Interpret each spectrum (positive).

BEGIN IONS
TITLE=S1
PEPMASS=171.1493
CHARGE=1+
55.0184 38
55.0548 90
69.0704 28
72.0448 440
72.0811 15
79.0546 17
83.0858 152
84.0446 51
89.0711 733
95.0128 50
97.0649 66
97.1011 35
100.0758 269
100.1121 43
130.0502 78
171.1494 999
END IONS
Fragment formulas: 100.0758 C5H10NO+, 89.0711 C3H9N2O+, 72.0448 C3H6NO+. Tentatively 3-Cyclohexyl-1,1-dimethylurea, CN(C)C(=O)NC1CCCCC1 or a related isomer (C9H18N2O, [M+H]+). tR 368 s.
Chance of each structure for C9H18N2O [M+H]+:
- 0.46 3-Cyclohexyl-1,1-dimethylurea, CN(C)C(=O)NC1CCCCC1
- 0.54 something else

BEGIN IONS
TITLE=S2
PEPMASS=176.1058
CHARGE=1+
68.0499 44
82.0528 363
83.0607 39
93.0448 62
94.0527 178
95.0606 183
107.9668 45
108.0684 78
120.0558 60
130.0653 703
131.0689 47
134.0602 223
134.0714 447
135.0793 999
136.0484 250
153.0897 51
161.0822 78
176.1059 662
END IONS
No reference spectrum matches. Formula: undetermined. Fragments with one fitting formula: 134.0714 C7H8N3+, 130.0653 C9H8N+, 120.0558 C6H6N3+. Commonly read as 130.0653 (indole methylene), though other structures fit. tR 382 s.

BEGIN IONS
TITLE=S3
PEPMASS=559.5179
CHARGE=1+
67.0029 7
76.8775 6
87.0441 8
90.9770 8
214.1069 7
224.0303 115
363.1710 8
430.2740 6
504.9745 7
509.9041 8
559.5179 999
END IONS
Composition C34H68N2NaO2+; not identified further. Another ion of the same compound would help confirm this. tR 376 s.

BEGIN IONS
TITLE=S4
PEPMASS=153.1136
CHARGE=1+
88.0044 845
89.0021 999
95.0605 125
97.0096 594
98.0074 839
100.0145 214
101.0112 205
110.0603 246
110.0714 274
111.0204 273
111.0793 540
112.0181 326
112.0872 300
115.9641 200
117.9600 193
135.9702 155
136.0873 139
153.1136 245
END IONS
Assigned ions: 136.0873 C7H10N3+, 112.0872 C5H10N3+, 110.0714 C5H8N3+, 95.0605 C5H7N2+. Best ion formula, uncertain: C7H13N4+. tR 381 s.

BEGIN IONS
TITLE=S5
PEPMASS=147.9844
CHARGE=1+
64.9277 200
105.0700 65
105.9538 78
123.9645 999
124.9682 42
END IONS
Likely inorganic or metal-containing ion. tR 383 s.

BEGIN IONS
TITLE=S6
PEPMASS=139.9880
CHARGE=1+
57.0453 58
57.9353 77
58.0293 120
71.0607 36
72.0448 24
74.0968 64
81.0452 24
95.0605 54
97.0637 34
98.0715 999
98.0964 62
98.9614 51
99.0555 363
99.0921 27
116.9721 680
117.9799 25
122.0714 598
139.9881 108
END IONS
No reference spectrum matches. Formula: undetermined. tR 378 s.

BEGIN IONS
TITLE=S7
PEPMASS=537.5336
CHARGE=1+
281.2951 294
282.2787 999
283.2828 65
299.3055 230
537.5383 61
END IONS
Assigned ions: 299.3055 C18H39N2O+, 282.2787 C18H36NO+, 281.2951 C18H37N2+. Tentatively N-[2-(hexadecanoylamino)ethyl]hexadecanamide, CCCCCCCCCCCCCCCC(=O)NCCNC(=O)CCCCCCCCCCCCCCC or a related isomer (C34H68N2O2, [M+H]+). Likely class: Fatty Acyls. tR 372 s.
Chance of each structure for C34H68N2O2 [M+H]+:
- 0.68 N-[2-(hexadecanoylamino)ethyl]hexadecanamide, CCCCCCCCCCCCCCCC(=O)NCCNC(=O)CCCCCCCCCCCCCCC
- 0.32 something else

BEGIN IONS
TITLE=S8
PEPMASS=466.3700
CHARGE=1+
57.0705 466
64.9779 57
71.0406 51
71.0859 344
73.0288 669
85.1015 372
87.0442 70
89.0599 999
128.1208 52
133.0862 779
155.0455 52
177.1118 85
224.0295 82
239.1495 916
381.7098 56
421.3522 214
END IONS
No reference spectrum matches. Formula: undetermined. Fragments with one fitting formula: 133.0862 C6H13O3+, 89.0599 C4H9O2+, 85.1015 C6H13+, 73.0288 C3H5O2+, 57.0705 C4H9+. Commonly read as 133.0862 (polyethylene glycol unit), 89.0599 (polyethylene glycol unit), though other structures fit. tR 383 s.

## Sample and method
Organism: Homo sapiens
Acquired on: Q Exactive
Study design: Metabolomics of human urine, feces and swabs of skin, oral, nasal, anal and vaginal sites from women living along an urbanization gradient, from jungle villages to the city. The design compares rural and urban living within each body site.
Method: C18 positive ESI, Q Exactive
Material: urine
Extract: methanol
Clinical group: healthy
Data set: Amerindians UrbanizationGradient
